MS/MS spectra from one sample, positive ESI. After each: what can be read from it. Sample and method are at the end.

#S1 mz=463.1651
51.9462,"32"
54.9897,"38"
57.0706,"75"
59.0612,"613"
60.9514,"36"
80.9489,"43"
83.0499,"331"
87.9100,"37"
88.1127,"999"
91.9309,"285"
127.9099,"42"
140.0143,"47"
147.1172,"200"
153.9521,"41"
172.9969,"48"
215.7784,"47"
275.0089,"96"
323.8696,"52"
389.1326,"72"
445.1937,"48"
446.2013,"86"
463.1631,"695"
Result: Tentative composition C20H33O8P2+. This scan alone may not settle the call. Much of the strong signal is not assigned to this ion. Retention 2.3 min.

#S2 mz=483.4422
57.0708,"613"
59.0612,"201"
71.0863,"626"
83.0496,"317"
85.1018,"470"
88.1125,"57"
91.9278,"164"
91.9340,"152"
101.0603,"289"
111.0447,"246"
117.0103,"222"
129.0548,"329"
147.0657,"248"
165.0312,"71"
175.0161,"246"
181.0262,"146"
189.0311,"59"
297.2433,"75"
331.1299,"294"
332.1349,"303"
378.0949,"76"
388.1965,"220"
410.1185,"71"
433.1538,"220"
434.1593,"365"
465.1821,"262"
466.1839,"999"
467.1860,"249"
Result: Tentative composition C30H59O4+. Much of the strong signal is not assigned to this ion. Retention 2.3 min.

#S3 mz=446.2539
57.0707,"44" [C4H9+]
59.0612,"26"
69.0343,"63" [C4H5O+]
71.0863,"56" [C5H11+]
83.0497,"26"
85.0290,"24"
85.1017,"62" [C6H13+]
107.0859,"119" [C8H11+]
111.0445,"24"
119.0497,"40" [C8H7O+]
119.0859,"999" [C9H11+]
120.0893,"89"
129.0549,"33"
135.0807,"287" [C9H11O+]
136.0842,"23"
147.0655,"29"
149.0235,"651" [C8H5O3+]
167.0342,"99" [C8H7O4+]
281.1384,"36"
415.2116,"132" [C24H31O6+ (loss of CH5N)]
416.2134,"34"
Result: Ion C25H36NO6+, likely [M+NH4]+ of C25H32O6; structure open. This scan alone may not settle the call. Estimated probability 0.82. Retention 2.1 min.
Candidates for C25H32O6 [M+NH4]+, with the chance of each: 11% Cc1ccc(C2OC(C(O)CO)C3OC(c4ccc(C)c(C)c4)OC(C)C3O2)cc1C; 7% Cc1ccc(C2OC3COC(c4ccc(C(C)C)cc4)OC3C(C(O)CO)O2)cc1C; 4% Cc1ccc(C2OCC3OC(c4ccc(C(C)C)cc4)OC(C(O)CO)C3O2)cc1C; 78% other

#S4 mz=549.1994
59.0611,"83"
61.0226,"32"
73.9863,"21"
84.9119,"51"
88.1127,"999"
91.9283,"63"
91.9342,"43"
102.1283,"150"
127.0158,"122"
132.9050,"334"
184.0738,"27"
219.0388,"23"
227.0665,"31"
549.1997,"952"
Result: Tentative composition C22H40NaO10P2+. This ion alone may not settle the call. Much of the strong signal is not assigned to this ion. Retention 2.3 min.

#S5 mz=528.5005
57.0707,"782" [C4H9+]
59.0612,"154"
71.0499,"152" [C4H7O+]
71.0863,"923" [C5H11+]
83.0499,"328" [C5H7O+]
85.1018,"649" [C6H13+]
88.1127,"62"
91.9284,"101"
101.0602,"345" [C5H9O2+]
111.0444,"323" [C6H7O2+]
127.0157,"810"
128.0189,"53"
129.0547,"359" [C6H9O3+]
147.0654,"271" [C6H11O4+]
189.0315,"403"
190.0353,"159"
227.0677,"387"
228.0715,"136"
241.0627,"66"
245.0938,"167"
246.0973,"143"
311.2581,"427"
329.2697,"111" [C19H37O4+]
401.2088,"65"
402.2122,"275"
487.1632,"999"
488.1657,"238"
511.4710,"193" [C32H63O4+ (loss of NH3)]
Result: Tentative composition C32H66NO4+. Estimated probability 0.69. Retention 2.2 min.
Candidates for C32H62O4 [M+NH4]+, with the chance of each: 15% bis(11-methyldodecyl) hexanedioate, CC(C)CCCCCCCCCCOC(=O)CCCCC(=O)OCCCCCCCCCCC(C)C; 6% ditridecyl hexanedioate, CCCCCCCCCCCCCOC(=O)CCCCC(=O)OCCCCCCCCCCCCC; 4% bis(3-butylnonyl) hexanedioate, CCCCCCC(CCCC)CCOC(=O)CCCCC(=O)OCCC(CCCC)CCCCCC; 75% other

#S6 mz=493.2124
57.0707,"33"
59.0612,"525"
83.0498,"319" [C5H7O+]
88.1127,"52"
91.9282,"56"
101.0599,"32"
102.1284,"146"
117.0101,"193"
135.0207,"60" [C4H8O3P+]
147.0212,"54" [C5H8O3P+]
165.0316,"240" [C5H10O4P+]
175.0157,"489" [C6H8O4P+]
181.0260,"44" [C5H10O5P+]
231.0786,"40" [C10H16O4P+]
275.0688,"56"
321.0285,"49" [C11H15O7P2+]
331.1309,"672"
332.1345,"36"
339.0386,"30"
377.0921,"310" [C15H23O7P2+]
378.0944,"39"
387.1929,"152"
395.1024,"288" [C15H25O8P2+ (loss of C7H14)]
433.1520,"245"
434.1567,"38"
451.1643,"999" [C19H33O8P2+ (loss of C3H6)]
452.1679,"148"
493.2111,"125" [C22H39O8P2+ precursor]
Result: Tentative composition C22H39O8P2+. This ion alone may not settle the call. Estimated probability 0.75. Retention 2.4 min.

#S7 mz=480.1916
57.0708,"88" [C4H9+]
59.0611,"73"
83.0499,"178" [C5H7O+]
88.1126,"49"
91.0548,"21"
91.9328,"28"
147.1168,"163" [C11H15+]
189.0311,"47" [C7H10O4P+]
275.0079,"186" [C6H13O8P2+]
351.0383,"22"
407.1006,"80" [C16H25O8P2+ (loss of C4H11N)]
438.1969,"20"
463.1649,"999" [C20H33O8P2+ (loss of NH3)]
463.2322,"24"
464.1687,"167"
Result: Tentative composition C20H36NO8P2+. Estimated probability 0.58. Retention 2.3 min.
Candidates for C20H32O8P2 [M+NH4]+, with the chance of each: 11% COP1(=O)OCC2(CO1)COP(=O)(Oc1ccc(C(C)(C)C)cc1C(C)(C)C)OC2 (in silico); 89% other

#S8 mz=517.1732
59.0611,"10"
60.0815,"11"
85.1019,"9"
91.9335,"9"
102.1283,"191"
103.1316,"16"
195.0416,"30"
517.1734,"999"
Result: Low-mass fragments fit 102.1283 C6H16N+, 60.0815 C3H10N+, 59.0611 C2H7N2+. No formula scored well. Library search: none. Retention 2.2 min.

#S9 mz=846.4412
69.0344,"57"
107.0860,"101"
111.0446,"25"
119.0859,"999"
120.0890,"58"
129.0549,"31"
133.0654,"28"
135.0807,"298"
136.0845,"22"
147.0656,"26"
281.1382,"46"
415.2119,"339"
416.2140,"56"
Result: Low-mass fragments fit 119.0859 C9H11+, 107.0860 C8H11+. No formula scored well. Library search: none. Retention 2.2 min.

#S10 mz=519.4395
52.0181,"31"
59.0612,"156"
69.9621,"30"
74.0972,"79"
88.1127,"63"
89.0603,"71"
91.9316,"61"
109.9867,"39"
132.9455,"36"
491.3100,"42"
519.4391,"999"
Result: The ion is C31H60NaO4+. This ion alone may not settle the call. Retention 2.4 min.

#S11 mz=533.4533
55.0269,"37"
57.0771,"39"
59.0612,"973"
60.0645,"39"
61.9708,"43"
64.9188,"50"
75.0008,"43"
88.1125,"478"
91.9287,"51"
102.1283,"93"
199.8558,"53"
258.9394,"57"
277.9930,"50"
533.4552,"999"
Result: The ion is C32H62NaO4+. This ion alone may not settle the call. Retention 2.3 min.

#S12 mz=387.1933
57.0708,"96" [C4H9+]
59.0611,"36"
71.0499,"143" [C4H7O+]
83.0498,"249" [C5H7O+]
101.0602,"105" [C5H9O2+]
147.1169,"31"
175.0155,"978"
176.0194,"48"
227.0464,"53" [C12H7N2O3+]
231.0782,"120" [C12H11N2O3+]
275.0684,"164" [C13H11N2O5+]
331.1306,"999" [C17H19N2O5+ (loss of C4H8)]
332.1340,"114"
387.1930,"443" [C21H27N2O5+ precursor]
Result: Tentative composition C21H27N2O5+. Estimated probability 0.75. Retention 2.3 min.

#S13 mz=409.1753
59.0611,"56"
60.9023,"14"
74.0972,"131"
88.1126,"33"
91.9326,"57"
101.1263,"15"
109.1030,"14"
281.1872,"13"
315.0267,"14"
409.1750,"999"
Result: Low-mass fragments fit 88.1126 C5H14N+, 74.0972 C4H12N+, 59.0611 C2H7N2+. No formula scored well. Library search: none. Retention 2.3 min.

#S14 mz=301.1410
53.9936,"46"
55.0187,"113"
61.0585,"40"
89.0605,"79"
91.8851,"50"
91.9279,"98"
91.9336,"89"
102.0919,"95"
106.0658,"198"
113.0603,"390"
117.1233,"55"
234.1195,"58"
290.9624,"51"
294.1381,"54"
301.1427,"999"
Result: Low-mass fragments fit 106.0658 C7H8N+, 89.0605 C4H9O2+, 55.0187 C3H3O+. Often a marker: 89.0605 (polyethylene glycol unit); isomers are possible. No formula scored well. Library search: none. Retention 2.2 min.

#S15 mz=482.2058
57.0708,"65" [C4H9+]
69.0455,"61"
83.0499,"283" [C5H7O+]
101.0602,"42" [C5H9O2+]
117.0103,"203"
147.0207,"96" [C5H8O3P+]
165.0312,"167" [C5H10O4P+]
175.0155,"266" [C6H8O4P+]
181.0262,"103" [C5H10O5P+]
189.0313,"176" [C7H10O4P+]
227.0475,"41" [C10H12O4P+]
231.0779,"47" [C10H16O4P+]
245.0939,"92" [C11H18O4P+]
275.0681,"72"
313.1208,"45" [C15H22O5P+]
321.0297,"53"
331.1307,"440"
332.1330,"55"
369.1823,"48" [C19H30O5P+]
377.0915,"160"
387.1936,"175"
408.1064,"55"
409.1178,"237" [C16H27O8P2+ (loss of C4H11N)]
433.1541,"302" [C19H31O7P2+ (loss of CH7NO)]
434.1562,"48"
464.1675,"43"
465.1808,"999" [C20H35O8P2+ (loss of NH3)]
466.1841,"170"
Result: Tentative composition C20H38NO8P2+. Estimated probability 0.72. Retention 2.2 min.

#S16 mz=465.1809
57.0707,"187" [C4H9+]
59.0611,"96"
71.0498,"126" [C4H7O+]
83.0498,"596" [C5H7O+]
88.1125,"329"
89.1159,"93"
91.9307,"123"
97.0054,"104" [CH6O3P+]
117.0103,"577"
147.0207,"183" [C5H8O3P+]
149.0368,"56" [C5H10O3P+]
165.0312,"236" [C5H10O4P+]
171.1368,"55"
175.0155,"842" [C6H8O4P+]
181.0262,"259" [C5H10O5P+]
189.0314,"129" [C7H10O4P+]
227.0474,"135" [C10H12O4P+]
231.0787,"116" [C10H16O4P+]
275.0679,"150"
313.1196,"58" [C15H22O5P+]
321.0285,"170" [C11H15O7P2+]
331.1305,"999"
332.1343,"154"
377.0921,"559" [C15H23O7P2+ (loss of C5H12O)]
387.1929,"381"
409.1183,"548" [C16H27O8P2+ (loss of C4H8)]
433.1538,"578" [C19H31O7P2+ (loss of CH4O)]
465.1803,"652" [C20H35O8P2+ precursor]
Result: Tentative composition C20H35O8P2+. This ion alone may not settle the call. Estimated probability 0.67. Retention 2.2 min.

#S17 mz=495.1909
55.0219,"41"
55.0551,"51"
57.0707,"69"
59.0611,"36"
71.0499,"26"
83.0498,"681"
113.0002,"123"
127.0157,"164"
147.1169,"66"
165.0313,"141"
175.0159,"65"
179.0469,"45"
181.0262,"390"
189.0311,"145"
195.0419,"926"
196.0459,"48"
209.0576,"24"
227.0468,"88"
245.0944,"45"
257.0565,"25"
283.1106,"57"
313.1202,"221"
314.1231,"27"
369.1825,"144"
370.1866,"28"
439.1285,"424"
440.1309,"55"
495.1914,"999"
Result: Losses from the precursor: C4H8 to 439.1285. Low-mass fragments fit 57.0707 C4H9+, 55.0551 C4H7+. Tentative formulas, best first: C21H37O9P2+ (97% of fragment height). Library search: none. Retention 2.2 min.

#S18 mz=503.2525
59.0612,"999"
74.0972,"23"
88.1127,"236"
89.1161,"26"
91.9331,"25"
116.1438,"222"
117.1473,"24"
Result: Low-mass fragments fit 116.1438 C7H18N+, 88.1127 C5H14N+, 59.0612 C2H7N2+. No formula scored well. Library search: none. Retention 2.3 min.

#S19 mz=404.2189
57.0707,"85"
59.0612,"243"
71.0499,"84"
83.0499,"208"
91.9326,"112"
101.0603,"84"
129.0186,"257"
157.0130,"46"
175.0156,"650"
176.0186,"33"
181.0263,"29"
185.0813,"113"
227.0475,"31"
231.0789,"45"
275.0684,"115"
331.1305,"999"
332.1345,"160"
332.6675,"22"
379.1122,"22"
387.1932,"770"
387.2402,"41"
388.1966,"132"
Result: Reads as metal adduct ion. Estimated probability 0.57. Retention 2.3 min.

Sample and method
Organism: Homo sapiens
Instrument: Q-Exactive
Preparation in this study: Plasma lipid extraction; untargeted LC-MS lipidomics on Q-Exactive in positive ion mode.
Method: positive mode LC-MS, Q-Exactive
Clinical group: early-stage lung cancer
Material: plasma
Project: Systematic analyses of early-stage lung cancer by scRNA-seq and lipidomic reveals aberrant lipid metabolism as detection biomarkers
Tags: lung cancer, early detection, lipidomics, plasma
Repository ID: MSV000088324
